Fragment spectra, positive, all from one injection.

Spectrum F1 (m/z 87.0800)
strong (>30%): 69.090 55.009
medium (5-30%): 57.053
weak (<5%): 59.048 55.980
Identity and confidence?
Best ion formula, uncertain: C5H11O+. This scan alone may not settle the call. Some main peaks are unassigned, so the spectrum may be mixed. Observed at 13.7 min.

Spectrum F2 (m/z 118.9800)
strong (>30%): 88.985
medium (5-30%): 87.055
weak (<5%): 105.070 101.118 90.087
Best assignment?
Reads as inorganic or metal-containing ion. This scan alone may not settle the call. Observed at 13.7 min.

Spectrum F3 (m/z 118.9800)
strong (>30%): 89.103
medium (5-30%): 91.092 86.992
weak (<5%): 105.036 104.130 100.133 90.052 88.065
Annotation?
Reads as inorganic or metal-containing ion. This scan alone may not settle the call. Observed at 13.7 min.

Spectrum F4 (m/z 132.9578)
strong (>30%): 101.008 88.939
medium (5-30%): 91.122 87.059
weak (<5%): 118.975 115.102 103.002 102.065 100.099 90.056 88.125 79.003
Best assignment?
Reads as inorganic or metal-containing ion. This scan alone may not settle the call. Observed at 13.7 min.

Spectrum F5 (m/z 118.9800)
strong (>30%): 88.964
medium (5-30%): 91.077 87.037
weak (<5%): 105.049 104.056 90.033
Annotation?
Reads as inorganic or metal-containing ion. This scan alone may not settle the call. Observed at 13.8 min.

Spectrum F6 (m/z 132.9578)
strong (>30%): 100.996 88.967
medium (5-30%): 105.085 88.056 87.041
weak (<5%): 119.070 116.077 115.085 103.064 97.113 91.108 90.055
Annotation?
Reads as inorganic or metal-containing ion. This scan alone may not settle the call. Observed at 13.8 min.

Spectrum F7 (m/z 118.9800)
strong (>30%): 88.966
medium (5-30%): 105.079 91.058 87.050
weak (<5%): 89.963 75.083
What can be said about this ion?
Reads as inorganic or metal-containing ion. This scan alone may not settle the call. Observed at 13.8 min.

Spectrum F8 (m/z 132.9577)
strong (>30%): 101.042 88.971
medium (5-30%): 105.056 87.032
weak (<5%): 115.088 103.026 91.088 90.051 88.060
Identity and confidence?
Reads as inorganic or metal-containing ion. This scan alone may not settle the call. Observed at 13.8 min.

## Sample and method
Source: Homo sapiens
Acquired on: LTQ Orbitrap Velos (Thermo Scientific)
Study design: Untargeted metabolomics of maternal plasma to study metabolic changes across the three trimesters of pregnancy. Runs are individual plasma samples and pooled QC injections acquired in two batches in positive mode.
Material: maternal plasma
Study: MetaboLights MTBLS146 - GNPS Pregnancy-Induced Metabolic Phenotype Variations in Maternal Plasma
